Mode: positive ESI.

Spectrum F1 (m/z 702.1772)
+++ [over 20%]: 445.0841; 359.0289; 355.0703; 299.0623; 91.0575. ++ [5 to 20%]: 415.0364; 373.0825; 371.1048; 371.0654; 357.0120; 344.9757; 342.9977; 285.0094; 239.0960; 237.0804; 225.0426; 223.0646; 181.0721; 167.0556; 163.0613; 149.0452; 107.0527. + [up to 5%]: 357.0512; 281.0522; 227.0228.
Likely siloxane background ion. Retention time: 12.7 min.

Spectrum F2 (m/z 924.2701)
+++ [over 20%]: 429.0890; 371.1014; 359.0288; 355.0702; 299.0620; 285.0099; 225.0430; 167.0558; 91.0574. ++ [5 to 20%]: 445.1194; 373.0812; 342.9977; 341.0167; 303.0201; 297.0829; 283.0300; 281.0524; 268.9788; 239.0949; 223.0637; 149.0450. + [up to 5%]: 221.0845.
Likely siloxane background ion. Retention time: 12.2 min.

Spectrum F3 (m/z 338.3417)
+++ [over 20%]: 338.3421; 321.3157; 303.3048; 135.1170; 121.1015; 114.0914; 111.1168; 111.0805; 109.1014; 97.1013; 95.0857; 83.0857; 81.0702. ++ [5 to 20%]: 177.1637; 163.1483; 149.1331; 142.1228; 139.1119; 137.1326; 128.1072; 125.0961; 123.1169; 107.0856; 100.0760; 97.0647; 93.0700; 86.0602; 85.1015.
Mass differences fit NH3 to 321.3157, H2O + NH3 to 303.3048. Ion C22H44NO+, likely [M+H]+ of C22H43NO; structure open. Class: Fatty Acyls. Retention time: 12.5 min.

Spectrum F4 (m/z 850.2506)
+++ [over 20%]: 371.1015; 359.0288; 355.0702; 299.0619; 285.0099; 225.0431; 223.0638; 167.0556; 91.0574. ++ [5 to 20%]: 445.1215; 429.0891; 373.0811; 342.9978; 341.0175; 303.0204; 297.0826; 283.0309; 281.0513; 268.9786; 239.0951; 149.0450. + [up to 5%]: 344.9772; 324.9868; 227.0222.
Likely siloxane background ion. Retention time: 12.0 min.

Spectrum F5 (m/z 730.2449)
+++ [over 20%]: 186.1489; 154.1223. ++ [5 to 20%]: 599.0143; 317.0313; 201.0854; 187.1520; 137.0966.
Fragments with one fitting formula: 154.1223 C9H16NO+. Retention time: 12.1 min.

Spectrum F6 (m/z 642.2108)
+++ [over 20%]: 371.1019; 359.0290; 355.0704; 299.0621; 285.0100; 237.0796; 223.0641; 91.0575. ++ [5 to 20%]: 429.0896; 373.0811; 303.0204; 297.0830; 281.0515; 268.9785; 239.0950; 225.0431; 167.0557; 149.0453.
Likely siloxane background ion. Retention time: 12.5 min.

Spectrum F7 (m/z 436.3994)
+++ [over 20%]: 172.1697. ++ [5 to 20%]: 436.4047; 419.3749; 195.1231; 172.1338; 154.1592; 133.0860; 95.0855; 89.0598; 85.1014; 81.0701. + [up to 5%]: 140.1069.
Main product ions: 172.1697 C10H22NO+, 95.0855 C7H11+. Ion formula probably C24H54NO5+. Class: Organooxygen compounds. Retention time: 12.0 min.

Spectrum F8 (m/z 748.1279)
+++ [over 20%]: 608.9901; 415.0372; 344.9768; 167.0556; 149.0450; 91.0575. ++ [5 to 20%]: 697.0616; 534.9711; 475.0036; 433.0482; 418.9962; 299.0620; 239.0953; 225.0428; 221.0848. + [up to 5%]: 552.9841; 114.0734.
Likely siloxane background ion. Retention time: 12.0 min.

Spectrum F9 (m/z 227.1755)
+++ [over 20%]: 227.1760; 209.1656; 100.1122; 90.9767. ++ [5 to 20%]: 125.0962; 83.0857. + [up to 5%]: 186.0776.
Mass differences fit H2O to 209.1656. Peaks explained: 209.1656 C12H21N2O+, 100.1122 C6H14N+, 83.0857 C6H11+. Tentatively 1,8-diazacyclotetradecane-2,7-dione, O=C1CCCCC(=O)NCCCCCCN1 (C12H22N2O2, [M+H]+). Retention time: 12.5 min.
Possible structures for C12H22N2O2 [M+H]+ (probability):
  1,8-diazacyclotetradecane-2,7-dione, O=C1CCCCC(=O)NCCCCCCN1 (62%)
  other (38%)

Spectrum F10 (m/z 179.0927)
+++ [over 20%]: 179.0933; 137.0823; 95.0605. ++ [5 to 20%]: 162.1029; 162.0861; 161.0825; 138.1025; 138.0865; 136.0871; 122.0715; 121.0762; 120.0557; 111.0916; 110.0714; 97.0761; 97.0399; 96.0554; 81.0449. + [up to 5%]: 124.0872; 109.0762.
Mass differences fit C2H2O to 137.0823, HNCO to 136.0871. Ion C8H11N4O+, likely [M+H]+ of C8H10N4O; structure open. Retention time: 12.6 min.

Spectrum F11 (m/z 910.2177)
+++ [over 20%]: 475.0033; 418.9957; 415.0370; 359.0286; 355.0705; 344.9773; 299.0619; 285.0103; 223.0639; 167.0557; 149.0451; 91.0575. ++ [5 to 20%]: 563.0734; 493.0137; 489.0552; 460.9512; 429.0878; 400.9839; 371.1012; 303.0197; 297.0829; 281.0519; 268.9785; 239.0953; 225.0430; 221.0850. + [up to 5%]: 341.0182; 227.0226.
Likely siloxane background ion. Retention time: 12.1 min.

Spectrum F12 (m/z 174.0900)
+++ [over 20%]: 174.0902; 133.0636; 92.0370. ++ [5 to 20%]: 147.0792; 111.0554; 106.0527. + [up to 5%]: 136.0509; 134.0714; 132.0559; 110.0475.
Mass differences fit HCN to 147.0792. Fragments with one fitting formula: 134.0714 C7H8N3+, 132.0559 C7H6N3+. Retention time: 12.6 min.

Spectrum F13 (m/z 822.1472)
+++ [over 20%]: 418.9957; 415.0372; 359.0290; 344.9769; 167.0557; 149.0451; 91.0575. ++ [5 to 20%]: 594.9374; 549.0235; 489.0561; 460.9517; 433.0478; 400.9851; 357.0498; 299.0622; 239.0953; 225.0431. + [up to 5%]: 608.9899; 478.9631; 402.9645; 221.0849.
Likely siloxane background ion. This scan alone may not settle the call. Retention time: 12.4 min.

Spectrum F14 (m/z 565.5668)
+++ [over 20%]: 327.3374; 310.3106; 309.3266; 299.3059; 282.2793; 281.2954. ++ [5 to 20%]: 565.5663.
Likely N-[2-(hexadecanoylamino)ethyl]octadecanamide, CCCCCCCCCCCCCCCCCC(=O)NCCNC(=O)CCCCCCCCCCCCCCC or a close isomer (C36H72N2O2, [M+H]+). Class: Fatty Acyls. Retention time: 12.6 min.
Possible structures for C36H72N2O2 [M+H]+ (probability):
  N-[2-(hexadecanoylamino)ethyl]octadecanamide, CCCCCCCCCCCCCCCCCC(=O)NCCNC(=O)CCCCCCCCCCCCCCC (73%)
  other (27%)

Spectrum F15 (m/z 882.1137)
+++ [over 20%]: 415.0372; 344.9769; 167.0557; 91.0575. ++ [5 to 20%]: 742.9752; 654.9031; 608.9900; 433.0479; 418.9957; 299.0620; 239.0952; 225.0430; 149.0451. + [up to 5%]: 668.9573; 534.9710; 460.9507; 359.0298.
Likely siloxane background ion. This scan alone may not settle the call. Retention time: 12.4 min.

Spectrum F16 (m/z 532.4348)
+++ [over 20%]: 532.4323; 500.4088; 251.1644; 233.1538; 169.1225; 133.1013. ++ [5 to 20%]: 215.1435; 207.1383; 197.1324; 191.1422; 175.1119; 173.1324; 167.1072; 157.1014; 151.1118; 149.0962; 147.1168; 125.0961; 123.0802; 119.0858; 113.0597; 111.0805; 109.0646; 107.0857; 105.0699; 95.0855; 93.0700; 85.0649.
Mass differences fit CH4O to 500.4088. Fragments with one fitting formula: 169.1225 C10H17O2+, 151.1118 C10H15O+, 85.0649 C5H9O+. Tentative formulas, best first: C33H58NO4+ 0.60. Retention time: 12.1 min.

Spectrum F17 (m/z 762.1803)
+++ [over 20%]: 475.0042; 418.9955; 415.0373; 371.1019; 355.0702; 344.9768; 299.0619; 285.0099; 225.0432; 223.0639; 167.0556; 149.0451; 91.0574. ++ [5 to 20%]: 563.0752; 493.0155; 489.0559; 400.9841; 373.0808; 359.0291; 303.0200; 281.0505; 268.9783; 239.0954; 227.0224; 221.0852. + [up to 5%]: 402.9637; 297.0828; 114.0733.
Likely siloxane background ion. Retention time: 12.2 min.

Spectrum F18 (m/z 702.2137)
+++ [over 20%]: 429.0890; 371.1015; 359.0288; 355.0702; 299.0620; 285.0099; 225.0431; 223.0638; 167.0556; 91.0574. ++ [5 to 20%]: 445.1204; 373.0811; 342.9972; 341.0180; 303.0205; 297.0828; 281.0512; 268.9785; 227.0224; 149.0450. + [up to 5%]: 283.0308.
Likely siloxane background ion. Retention time: 12.1 min.

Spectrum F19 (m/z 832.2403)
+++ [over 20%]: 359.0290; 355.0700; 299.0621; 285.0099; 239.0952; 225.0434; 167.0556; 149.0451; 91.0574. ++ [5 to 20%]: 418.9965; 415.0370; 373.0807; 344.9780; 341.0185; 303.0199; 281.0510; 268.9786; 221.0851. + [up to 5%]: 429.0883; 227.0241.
Likely siloxane background ion. Retention time: 12.6 min.

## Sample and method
Source given for the study: environmental samples
Mass spectrometer: Q Exactive
Study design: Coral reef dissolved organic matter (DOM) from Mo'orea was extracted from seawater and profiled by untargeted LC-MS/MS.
Setting: coral reef, Mo'orea
Method: Q Exactive LC-MS/MS, PPL extract
Material: seawater DOM (PPL extract)
Data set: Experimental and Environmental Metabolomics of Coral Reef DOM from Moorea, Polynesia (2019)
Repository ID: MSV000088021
